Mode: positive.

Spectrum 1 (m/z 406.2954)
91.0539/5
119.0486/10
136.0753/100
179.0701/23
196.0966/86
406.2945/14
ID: Likely methyl 3-(4-hydroxyphenyl)-2-(tetradecanoylamino)propanoate, CCCCCCCCCCCCCC(=O)NC(Cc1ccc(O)cc1)C(=O)OC or a close isomer (C24H39NO4, [M+H]+). Likely class: Carboxylic acids and derivatives. (p = 0.72). tR 14.8 min.
Ranked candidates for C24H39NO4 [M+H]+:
methyl 3-(4-hydroxyphenyl)-2-(tetradecanoylamino)propanoate, CCCCCCCCCCCCCC(=O)NC(Cc1ccc(O)cc1)C(=O)OC (72%)
CCCCCCC(CCCCCC)C(=O)NC(Cc1ccc(O)cc1)C(=O)OC (4%)
other (24%)

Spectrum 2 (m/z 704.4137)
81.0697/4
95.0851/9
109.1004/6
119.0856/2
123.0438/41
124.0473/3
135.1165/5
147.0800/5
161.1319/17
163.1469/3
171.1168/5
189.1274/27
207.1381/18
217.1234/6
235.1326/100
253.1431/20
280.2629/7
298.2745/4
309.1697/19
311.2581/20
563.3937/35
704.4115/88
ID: Best ion formula, uncertain: C35H63NO11P+. (p = 0.81). tR 13.4 min.

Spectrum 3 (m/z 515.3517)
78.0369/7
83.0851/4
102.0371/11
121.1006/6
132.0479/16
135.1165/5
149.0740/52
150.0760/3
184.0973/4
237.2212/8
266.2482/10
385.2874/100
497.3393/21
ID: Ion C27H51N2O5S+, likely [M+H]+ of C27H50N2O5S; structure open. Likely class: Fatty Acyls. (p = 0.87). tR 14.9 min.
Ranked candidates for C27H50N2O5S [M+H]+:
CCCCCCC=CCCCCCCCC(=O)SCCNC(=O)CCNC(=O)C(O)C(C)(C)CO (in silico) (17%)
other (83%)

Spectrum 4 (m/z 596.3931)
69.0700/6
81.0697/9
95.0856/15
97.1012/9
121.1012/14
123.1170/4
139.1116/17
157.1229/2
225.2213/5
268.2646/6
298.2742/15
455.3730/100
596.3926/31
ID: A weak lead: PE 24:0;O, C29H58NO9P, [M+H]+. A better scan would help confirm this. (p = 0.85). tR 13.4 min.

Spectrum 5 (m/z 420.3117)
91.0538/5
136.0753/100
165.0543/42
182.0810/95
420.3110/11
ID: Likely Tyr-C16:0, CCCCCCCCCCCCCCCC(=O)NC(Cc1ccc(O)cc1)C(=O)O or a close isomer (C25H41NO4, [M+H]+). (p = 0.82). tR 14.8 min.
Ranked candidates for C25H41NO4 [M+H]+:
Tyr-C16:0, CCCCCCCCCCCCCCCC(=O)NC(Cc1ccc(O)cc1)C(=O)O (82%)
other (18%)

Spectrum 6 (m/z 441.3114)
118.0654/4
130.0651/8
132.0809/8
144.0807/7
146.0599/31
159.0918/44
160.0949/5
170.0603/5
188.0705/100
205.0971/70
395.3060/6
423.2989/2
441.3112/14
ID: A weak lead: FA 16:1 amide of tryptophan, C27H40N2O3, [M+H]+. (p = 0.55). tR 15.2 min.

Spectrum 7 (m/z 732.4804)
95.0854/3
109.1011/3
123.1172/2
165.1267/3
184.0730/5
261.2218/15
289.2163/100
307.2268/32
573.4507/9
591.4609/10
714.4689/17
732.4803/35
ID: A weak lead: PS 32:2, C38H70NO10P, [M+H]+. (p = 0.51). tR 14.5 min.

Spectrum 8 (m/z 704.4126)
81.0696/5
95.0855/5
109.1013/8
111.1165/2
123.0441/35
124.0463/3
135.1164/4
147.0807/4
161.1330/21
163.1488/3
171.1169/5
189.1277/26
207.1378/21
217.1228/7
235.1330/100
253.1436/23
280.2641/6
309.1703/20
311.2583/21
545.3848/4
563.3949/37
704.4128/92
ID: Best ion formula, uncertain: C35H63NO11P+. Likely class: Glycerophospholipids. (p = 0.81). tR 13.4 min.

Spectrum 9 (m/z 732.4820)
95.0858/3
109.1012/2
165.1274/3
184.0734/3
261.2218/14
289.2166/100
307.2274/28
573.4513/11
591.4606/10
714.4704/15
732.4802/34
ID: A weak lead: PS 32:2, C38H70NO10P, [M+H]+. (p = 0.51). tR 14.5 min.

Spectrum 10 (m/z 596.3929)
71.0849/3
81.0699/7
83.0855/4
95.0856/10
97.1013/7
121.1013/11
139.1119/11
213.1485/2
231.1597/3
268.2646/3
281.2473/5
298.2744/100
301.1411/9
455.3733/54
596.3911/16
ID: A weak lead: PE 24:0;O, C29H58NO9P, [M+H]+. (p = 0.92). tR 13.5 min.

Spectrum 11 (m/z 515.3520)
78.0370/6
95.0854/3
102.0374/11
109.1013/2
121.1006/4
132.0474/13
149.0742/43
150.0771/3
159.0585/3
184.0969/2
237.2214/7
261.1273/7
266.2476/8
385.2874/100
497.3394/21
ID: Ion C27H51N2O5S+, likely [M+H]+ of C27H50N2O5S; structure open. (p = 0.87). tR 14.9 min.
Ranked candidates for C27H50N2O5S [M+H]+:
CCCCCCC=CCCCCCCCC(=O)SCCNC(=O)CCNC(=O)C(O)C(C)(C)CO (in silico) (17%)
other (83%)

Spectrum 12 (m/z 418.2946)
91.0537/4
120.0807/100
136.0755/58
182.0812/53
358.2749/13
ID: Ion C25H40NO4+, likely [M+H]+ of C25H39NO4; structure open. (p = 0.77). tR 14.2 min.

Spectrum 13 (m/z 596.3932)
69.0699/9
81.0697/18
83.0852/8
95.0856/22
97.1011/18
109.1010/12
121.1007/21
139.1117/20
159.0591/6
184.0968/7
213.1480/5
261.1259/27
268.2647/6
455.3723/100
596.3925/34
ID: Ranked ion formulas (unconfirmed): C29H59NO9P+ 0.48; C36H54NO6+ 0.22. Losses from the precursor: C2H8NO4P to 455.3723. By mass alone: 109.1010 C8H13+, 97.1011 C7H13+, 95.0856 C7H11+, 83.0852 C6H11+, 81.0697 C6H9+, 69.0699 C5H9+. tR 13.2 min.

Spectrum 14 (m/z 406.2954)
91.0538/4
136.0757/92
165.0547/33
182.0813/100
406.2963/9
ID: Likely Tyr-C15:0, CCCCCCCCCCCCCCC(=O)NC(Cc1ccc(O)cc1)C(=O)O or a close isomer (C24H39NO4, [M+H]+). (p = 0.79). tR 14.2 min.
Ranked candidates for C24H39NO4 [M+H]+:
Tyr-C15:0, CCCCCCCCCCCCCCC(=O)NC(Cc1ccc(O)cc1)C(=O)O (79%)
other (21%)

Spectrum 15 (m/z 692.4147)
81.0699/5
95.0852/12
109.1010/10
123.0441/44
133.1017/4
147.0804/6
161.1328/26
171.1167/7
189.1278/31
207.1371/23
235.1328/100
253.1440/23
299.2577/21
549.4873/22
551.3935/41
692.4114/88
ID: Ranked ion formulas (unconfirmed): C41H58NO8+ 0.11. Losses from the precursor: C2H8NO4P to 551.3935. By mass alone: 171.1167 C13H15+, 161.1328 C12H17+, 109.1010 C8H13+, 95.0852 C7H11+, 81.0699 C6H9+. tR 13.7 min.

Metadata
Organism or sample type: Alteromonas
Instrument: impact II
Study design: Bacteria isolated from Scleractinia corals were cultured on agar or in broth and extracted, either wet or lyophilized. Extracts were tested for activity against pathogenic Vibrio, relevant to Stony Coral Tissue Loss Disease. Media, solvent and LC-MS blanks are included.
Run details: medium: agar; extract: Lyophilized; strain: Cnat-3-28
Study: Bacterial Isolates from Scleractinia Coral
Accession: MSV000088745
